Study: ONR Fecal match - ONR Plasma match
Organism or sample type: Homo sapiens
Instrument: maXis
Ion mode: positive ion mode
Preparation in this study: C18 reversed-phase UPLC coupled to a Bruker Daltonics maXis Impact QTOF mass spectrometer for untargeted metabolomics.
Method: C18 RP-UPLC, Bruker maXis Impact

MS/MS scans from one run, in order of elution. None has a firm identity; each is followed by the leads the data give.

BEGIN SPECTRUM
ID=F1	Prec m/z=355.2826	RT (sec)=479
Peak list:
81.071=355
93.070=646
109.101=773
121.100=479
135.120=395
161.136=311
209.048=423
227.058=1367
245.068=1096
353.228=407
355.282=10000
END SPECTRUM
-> Fragments with one fitting formula: 109.101 C8H13+, 93.070 C7H9+.

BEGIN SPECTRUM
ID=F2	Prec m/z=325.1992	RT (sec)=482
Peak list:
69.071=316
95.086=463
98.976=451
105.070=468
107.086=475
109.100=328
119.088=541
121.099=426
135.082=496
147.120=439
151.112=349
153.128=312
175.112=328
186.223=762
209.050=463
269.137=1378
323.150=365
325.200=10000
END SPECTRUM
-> Mass differences fit C4H8 to 269.137. Fragments with one fitting formula: 151.112 C10H15O+, 107.086 C8H11+, 105.070 C8H9+, 95.086 C7H11+.

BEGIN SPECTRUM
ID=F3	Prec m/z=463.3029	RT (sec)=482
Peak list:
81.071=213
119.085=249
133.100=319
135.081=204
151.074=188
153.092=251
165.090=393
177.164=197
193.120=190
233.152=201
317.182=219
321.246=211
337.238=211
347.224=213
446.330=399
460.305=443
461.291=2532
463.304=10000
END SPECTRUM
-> Fragments with one fitting formula: 153.092 C9H13O2+, 135.081 C9H11O+, 119.085 C9H11+.

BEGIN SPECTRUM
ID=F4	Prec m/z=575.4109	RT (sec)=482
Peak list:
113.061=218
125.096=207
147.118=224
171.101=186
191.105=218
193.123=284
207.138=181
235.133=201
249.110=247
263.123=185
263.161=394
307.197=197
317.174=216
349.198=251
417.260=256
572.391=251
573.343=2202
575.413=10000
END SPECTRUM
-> No confident match or formula.

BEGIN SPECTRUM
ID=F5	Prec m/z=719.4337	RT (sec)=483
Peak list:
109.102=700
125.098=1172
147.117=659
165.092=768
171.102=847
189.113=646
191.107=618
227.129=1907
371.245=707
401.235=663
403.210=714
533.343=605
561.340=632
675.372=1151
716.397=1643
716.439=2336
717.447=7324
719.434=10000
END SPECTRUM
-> Fragments with one fitting formula: 147.117 C11H15+, 109.102 C8H13+.

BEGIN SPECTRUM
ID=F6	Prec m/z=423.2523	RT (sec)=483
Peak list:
91.055=296
97.065=360
109.101=299
111.081=307
125.096=487
133.103=402
134.984=2206 "C3H4O4P+"
135.117=352
151.114=307
152.995=2930 "C3H6O5P+"
161.132=405
162.979=4065 "C4H4O5P+"
180.990=10000 "C4H6O6P+"
181.993=325
199.001=1055 "C4H8O7P+"
237.052=466 "C8H14O6P+"
420.285=336
421.296=1346
END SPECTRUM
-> Tentatively dibutyl 2-dibutoxyphosphorylbutanedioate, CCCCOC(=O)CC(C(=O)OCCCC)P(=O)(OCCCC)OCCCC (C20H39O7P, [M+H]+). Estimated probability 0.62.
Ranked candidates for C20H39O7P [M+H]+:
- dibutyl 2-dibutoxyphosphorylbutanedioate, CCCCOC(=O)CC(C(=O)OCCCC)P(=O)(OCCCC)OCCCC, p=62%
- none of these, p=38%

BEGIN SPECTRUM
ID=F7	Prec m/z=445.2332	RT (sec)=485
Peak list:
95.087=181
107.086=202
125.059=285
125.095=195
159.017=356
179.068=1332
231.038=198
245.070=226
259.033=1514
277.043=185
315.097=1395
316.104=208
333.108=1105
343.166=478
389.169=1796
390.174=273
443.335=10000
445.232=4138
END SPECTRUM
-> Tentative composition C20H39NaO7P+.

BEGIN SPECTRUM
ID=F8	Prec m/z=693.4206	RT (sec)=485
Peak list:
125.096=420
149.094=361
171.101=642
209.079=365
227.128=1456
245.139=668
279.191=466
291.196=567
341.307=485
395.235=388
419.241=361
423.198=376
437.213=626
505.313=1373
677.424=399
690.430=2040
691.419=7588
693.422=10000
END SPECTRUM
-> Fragments with one fitting formula: 171.101 C9H15O3+.

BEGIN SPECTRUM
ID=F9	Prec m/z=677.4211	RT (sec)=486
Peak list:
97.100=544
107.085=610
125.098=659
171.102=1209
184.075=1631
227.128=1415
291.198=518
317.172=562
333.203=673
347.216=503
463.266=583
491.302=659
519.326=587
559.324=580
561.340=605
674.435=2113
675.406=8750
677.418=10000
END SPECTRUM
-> Fragments with one fitting formula: 171.102 C9H15O3+, 107.085 C8H11+.

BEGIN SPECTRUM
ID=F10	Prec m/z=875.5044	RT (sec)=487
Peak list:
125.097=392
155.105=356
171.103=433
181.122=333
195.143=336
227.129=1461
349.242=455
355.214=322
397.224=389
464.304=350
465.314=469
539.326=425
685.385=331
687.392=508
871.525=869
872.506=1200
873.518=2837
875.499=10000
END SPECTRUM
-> No confident match or formula.

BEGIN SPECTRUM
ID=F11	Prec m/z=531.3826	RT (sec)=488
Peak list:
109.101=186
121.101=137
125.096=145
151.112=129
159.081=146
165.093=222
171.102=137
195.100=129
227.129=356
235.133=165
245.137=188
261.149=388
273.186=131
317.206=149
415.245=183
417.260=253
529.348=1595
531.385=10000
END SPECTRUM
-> Fragments with one fitting formula: 171.102 C9H15O3+, 151.112 C10H15O+, 121.101 C9H13+, 109.101 C8H13+.

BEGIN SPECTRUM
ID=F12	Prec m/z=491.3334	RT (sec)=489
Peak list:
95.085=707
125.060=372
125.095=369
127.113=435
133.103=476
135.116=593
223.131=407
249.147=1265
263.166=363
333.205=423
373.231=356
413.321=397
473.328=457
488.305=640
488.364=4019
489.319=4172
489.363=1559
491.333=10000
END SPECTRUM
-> Fragments with one fitting formula: 125.060 C7H9O2+, 95.085 C7H11+.

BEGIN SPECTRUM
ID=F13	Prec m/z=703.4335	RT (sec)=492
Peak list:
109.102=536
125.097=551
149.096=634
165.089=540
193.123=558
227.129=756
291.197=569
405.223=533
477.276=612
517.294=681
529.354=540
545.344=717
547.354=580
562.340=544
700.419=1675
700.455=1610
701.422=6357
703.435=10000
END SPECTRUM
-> Fragments with one fitting formula: 149.096 C10H13O+.

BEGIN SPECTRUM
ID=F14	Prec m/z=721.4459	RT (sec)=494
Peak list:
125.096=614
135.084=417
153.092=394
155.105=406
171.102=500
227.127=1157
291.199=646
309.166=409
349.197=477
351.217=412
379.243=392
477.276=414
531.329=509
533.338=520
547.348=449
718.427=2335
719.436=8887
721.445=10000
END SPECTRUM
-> Fragments with one fitting formula: 171.102 C9H15O3+.

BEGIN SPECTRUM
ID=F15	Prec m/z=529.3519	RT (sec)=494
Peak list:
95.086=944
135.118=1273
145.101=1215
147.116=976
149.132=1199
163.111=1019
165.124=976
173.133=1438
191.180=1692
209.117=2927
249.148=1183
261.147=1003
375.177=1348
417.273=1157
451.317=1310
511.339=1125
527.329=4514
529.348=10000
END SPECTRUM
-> Fragments with one fitting formula: 173.133 C13H17+, 145.101 C11H13+, 95.086 C7H11+.

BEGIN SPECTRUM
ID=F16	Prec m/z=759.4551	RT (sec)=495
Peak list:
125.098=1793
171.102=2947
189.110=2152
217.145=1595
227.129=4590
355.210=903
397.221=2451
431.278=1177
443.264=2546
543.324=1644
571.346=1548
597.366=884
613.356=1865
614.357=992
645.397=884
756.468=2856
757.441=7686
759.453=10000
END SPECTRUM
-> Fragments with one fitting formula: 171.102 C9H15O3+.

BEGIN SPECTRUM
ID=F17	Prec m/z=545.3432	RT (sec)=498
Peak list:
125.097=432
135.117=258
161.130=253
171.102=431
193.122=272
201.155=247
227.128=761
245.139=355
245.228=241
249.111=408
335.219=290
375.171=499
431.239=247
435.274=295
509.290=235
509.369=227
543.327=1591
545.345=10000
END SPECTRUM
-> Fragments with one fitting formula: 171.102 C9H15O3+, 135.117 C10H15+.

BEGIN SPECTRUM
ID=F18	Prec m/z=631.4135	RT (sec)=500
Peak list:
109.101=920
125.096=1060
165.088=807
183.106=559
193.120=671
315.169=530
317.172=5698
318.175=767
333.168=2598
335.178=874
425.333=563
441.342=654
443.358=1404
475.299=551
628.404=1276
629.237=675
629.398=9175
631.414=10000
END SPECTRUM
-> Fragments with one fitting formula: 109.101 C8H13+.

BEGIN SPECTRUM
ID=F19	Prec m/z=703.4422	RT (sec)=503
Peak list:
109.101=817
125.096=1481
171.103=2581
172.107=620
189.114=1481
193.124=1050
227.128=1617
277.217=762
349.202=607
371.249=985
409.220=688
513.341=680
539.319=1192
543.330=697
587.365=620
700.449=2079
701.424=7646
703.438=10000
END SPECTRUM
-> Fragments with one fitting formula: 109.101 C8H13+.

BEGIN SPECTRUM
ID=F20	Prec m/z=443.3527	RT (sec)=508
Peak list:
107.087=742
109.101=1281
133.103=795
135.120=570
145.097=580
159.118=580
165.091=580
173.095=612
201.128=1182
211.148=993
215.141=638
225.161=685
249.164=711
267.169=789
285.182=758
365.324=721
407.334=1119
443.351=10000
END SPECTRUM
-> Tentative composition C29H47O3+.

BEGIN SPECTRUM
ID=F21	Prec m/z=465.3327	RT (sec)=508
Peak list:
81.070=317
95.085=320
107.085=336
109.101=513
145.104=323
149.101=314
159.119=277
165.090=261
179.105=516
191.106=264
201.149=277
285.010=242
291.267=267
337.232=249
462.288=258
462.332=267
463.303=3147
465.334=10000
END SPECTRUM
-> Tentative composition C29H46NaO3+. This ion alone may not settle the call.

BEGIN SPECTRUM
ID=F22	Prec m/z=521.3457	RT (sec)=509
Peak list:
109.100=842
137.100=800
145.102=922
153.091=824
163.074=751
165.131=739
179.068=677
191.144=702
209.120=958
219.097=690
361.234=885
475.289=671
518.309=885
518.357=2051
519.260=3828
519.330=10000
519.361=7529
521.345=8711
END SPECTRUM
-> Tentative composition C28H50NaO7+.

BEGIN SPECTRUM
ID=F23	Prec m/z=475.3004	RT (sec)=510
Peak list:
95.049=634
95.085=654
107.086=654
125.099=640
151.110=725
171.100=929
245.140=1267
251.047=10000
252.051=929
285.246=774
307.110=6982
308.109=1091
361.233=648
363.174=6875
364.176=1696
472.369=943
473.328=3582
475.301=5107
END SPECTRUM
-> Fragments with one fitting formula: 107.086 C8H11+, 95.049 C6H7O+.

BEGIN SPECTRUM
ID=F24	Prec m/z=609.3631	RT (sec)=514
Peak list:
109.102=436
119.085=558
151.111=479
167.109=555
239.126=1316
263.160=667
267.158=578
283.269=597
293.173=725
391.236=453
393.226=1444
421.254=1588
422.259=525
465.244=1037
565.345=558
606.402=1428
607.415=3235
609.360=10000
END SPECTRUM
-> Fragments with one fitting formula: 109.102 C8H13+.

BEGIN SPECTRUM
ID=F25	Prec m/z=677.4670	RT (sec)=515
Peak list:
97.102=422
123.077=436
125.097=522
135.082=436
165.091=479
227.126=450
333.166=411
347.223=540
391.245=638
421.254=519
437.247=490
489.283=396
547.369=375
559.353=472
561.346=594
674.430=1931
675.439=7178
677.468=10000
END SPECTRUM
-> Fragments with one fitting formula: 165.091 C10H13O2+, 97.102 C7H13+.
